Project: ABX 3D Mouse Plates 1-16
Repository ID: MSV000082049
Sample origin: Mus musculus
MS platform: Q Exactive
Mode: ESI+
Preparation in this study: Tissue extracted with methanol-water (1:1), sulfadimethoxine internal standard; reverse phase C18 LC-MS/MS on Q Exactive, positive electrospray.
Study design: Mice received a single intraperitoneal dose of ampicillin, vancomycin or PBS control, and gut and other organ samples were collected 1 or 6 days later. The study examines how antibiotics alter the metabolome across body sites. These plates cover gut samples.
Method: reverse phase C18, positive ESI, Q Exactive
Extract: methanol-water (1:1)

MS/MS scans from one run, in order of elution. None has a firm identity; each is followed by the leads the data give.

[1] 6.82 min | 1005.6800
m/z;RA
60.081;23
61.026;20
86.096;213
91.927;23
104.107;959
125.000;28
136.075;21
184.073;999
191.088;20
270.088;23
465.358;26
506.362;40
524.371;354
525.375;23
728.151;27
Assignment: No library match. Formula: undetermined. Low-mass fragments fit 104.107 C5H14NO+, 86.096 C5H12N+. Often a marker: 104.107 (choline); isomers are possible.

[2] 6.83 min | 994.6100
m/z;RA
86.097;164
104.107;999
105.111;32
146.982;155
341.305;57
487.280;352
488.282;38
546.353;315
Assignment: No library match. Formula: undetermined. Low-mass fragments fit 104.107 C5H14NO+, 86.097 C5H12N+. Often a marker: 104.107 (choline), 86.097 (leucine or isoleucine immonium); isomers are possible.

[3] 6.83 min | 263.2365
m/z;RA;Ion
57.070;178;C4H9+
67.055;476;C5H7+ loss of C13H24O
69.070;251;C5H9+ loss of C13H22O
81.070;721;C6H9+ loss of C12H22O
83.086;174;C6H11+ loss of C12H20O
91.054;132;C7H7+ loss of C11H24O
93.070;157;C7H9+ loss of C11H22O
95.086;669;C7H11+ loss of C11H20O
109.101;331;C8H13+ loss of C10H18O
119.086;150;C9H11+ loss of C9H20O
121.101;255;C9H13+ loss of C9H18O
123.117;230;C9H15+ loss of C9H16O
133.101;205;C10H13+ loss of C8H18O
135.116;162;C10H15+ loss of C8H16O
147.117;180;C11H15+ loss of C7H16O
149.133;138;C11H17+ loss of C7H14O
245.227;394;C18H29+ loss of H2O
263.237;999;C18H31O+ (precursor)
Assignment: Ion formula C18H31O+; adduct and structure open. Class: Fatty Acyls.

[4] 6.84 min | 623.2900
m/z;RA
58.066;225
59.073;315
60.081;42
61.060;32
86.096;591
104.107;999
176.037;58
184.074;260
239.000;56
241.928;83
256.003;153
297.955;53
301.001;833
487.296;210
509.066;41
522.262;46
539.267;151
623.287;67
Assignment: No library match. Formula: undetermined. Low-mass fragments fit 104.107 C5H14NO+, 86.096 C5H12N+, 58.066 C3H8N+. Often a marker: 104.107 (choline); isomers are possible.

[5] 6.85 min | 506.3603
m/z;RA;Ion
57.070;92;C4H9+
71.073;66;
71.086;67;C5H11+
85.101;40;
86.096;999;C5H12N+
95.086;53;C7H11+
104.107;306;C5H14NO+
125.000;251;C2H6O4P+
163.016;311;C5H8O4P+
181.026;56;C5H10O5P+
184.073;346;C5H15NO4P+
186.968;98;
319.194;36;
337.204;41;
447.287;115;C23H44O6P+ loss of C3H9N
473.196;53;
487.214;40;
506.361;861;C26H53NO6P+ (precursor)
Assignment: Likely the lipid LPC 18:0 (C26H54NO7P, [M+H-H2O]+).

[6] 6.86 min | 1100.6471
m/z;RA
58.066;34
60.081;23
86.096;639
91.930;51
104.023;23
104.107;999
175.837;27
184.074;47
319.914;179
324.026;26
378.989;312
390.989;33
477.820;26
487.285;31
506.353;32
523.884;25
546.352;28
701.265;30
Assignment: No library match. Formula: undetermined. Low-mass fragments fit 104.107 C5H14NO+, 86.096 C5H12N+. Often a marker: 104.107 (choline); isomers are possible.

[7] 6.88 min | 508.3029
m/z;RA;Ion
57.070;52;C4H9+
62.060;92;C2H8NO+
69.070;51;C5H9+
71.086;45;C5H11+
81.070;52;C6H9+
83.086;56;C6H11+
86.096;64;C5H12N+
88.039;999;C3H6NO2+
95.086;74;C7H11+
97.101;62;C7H13+
98.984;53;H4O4P+
104.107;143;C5H14NO+
109.101;52;C8H13+
155.010;324;C3H8O5P+
184.073;39;
336.325;37;
367.321;245;C23H43O3+ loss of CH4NO5P
421.271;39;
Assignment: Ion formula probably C24H47NO8P+.

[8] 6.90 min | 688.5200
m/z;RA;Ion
87.044;73;C4H7O2+
87.935;36;
89.060;999;C4H9O2+
104.107;162;
106.026;42;
126.892;34;
133.086;559;C6H13O3+
177.113;160;C8H17O4+
196.117;34;
458.653;44;
606.271;43;
685.963;47;
Assignment: C34H74NO12+; most likely C34H70O12 as [M+NH4]+. No structure assigned. Class: Organooxygen compounds.
Possible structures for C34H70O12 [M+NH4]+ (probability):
  CCCCCCCCCCCCOCCOCCOCCOCCOCCOCCOCCOCCOCCOCCOCCO 36%
  CCCCCCCCCCC(C)OCCOCCOCCOCCOCCOCCOCCOCCOCCOCCOCCO (in silico) 4%
  something else 60%
